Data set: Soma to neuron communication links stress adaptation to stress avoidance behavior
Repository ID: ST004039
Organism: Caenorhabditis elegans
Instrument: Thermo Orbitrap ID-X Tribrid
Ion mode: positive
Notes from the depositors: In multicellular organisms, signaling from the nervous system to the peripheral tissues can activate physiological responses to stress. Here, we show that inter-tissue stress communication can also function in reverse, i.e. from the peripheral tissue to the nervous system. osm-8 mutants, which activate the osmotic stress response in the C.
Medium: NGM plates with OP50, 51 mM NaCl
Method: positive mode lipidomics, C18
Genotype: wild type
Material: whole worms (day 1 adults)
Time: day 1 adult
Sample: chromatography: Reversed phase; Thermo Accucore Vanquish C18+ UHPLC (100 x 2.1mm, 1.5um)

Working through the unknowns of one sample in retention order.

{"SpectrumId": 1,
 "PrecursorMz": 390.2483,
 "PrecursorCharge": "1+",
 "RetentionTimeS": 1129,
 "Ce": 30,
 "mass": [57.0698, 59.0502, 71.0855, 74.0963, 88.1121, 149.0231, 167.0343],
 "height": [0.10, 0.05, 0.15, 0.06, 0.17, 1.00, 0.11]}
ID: Tentative composition C19H36NO7+. This ion alone may not settle the call. The spectrum may be mixed.
Peaks: m/z 57.0698 C4H9+; m/z 71.0855 C5H11+; m/z 74.0963 C4H12N+; m/z 88.1121 C5H14N+; m/z 149.0231 C8H5O3+; m/z 167.0343 C8H7O4+

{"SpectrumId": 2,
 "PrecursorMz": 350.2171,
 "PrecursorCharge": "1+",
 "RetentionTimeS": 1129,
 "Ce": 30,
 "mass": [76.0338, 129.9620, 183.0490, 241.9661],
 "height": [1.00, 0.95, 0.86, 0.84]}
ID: Composition C16H32NO7+; not identified further. This scan alone may not settle the call. Some main peaks are unassigned, so the spectrum may be mixed.

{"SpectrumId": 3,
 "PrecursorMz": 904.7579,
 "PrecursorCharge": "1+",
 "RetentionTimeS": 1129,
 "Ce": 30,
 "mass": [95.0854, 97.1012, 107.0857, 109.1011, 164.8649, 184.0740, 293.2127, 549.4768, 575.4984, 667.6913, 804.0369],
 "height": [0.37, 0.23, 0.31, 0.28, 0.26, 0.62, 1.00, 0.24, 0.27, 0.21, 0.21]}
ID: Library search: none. Formula: undetermined. Fragments with one fitting formula: 109.1011 C8H13+, 107.0857 C8H11+, 97.1012 C7H13+, 95.0854 C7H11+.

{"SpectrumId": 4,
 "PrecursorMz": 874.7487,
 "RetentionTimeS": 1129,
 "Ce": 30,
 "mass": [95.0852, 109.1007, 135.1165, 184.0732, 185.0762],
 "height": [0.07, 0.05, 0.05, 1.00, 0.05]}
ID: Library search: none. Formula: undetermined. Fragments with one fitting formula: 109.1007 C8H13+, 95.0852 C7H11+.

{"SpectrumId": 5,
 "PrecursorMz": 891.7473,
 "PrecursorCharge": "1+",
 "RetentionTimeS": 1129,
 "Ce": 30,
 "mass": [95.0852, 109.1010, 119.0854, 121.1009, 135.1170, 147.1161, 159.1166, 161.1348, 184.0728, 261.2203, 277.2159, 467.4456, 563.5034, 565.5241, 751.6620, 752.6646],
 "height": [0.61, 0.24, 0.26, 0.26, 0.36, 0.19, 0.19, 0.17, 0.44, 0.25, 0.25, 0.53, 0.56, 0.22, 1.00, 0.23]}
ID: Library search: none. Formula: undetermined. Fragments with one fitting formula: 159.1166 C12H15+, 147.1161 C11H15+, 135.1170 C10H15+, 121.1009 C9H13+, 119.0854 C9H11+, 109.1010 C8H13+, 95.0852 C7H11+. The spectrum may be mixed.

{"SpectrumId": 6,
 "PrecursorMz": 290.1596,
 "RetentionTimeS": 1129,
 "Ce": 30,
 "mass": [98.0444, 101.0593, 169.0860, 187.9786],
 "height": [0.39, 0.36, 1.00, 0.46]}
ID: Tentative composition C13H24NO6+. The spectrum may be mixed.
Chance of each structure for C13H23NO6 [M+H]+: 0.28 diethyl 2-[(2S)-4-methyl-1-nitropentan-2-yl]propanedioate, CCOC(=O)C(C(=O)OCC)C(CC(C)C)C[N+](=O)[O-]; 0.72 not listed
Peaks: m/z 101.0593 C5H9O2+; m/z 169.0860 C9H13O3+

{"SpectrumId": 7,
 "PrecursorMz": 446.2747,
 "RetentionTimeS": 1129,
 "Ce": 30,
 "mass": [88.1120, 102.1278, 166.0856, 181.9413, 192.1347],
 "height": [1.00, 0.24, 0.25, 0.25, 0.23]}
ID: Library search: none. Formula: undetermined. Fragments with one fitting formula: 102.1278 C6H16N+, 88.1120 C5H14N+. The spectrum may be mixed.

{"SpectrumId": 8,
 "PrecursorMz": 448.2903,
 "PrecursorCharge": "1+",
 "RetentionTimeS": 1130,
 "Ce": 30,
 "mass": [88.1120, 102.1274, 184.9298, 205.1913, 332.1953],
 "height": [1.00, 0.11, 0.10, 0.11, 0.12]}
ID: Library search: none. Formula: undetermined. Fragments with one fitting formula: 102.1274 C6H16N+, 88.1120 C5H14N+.
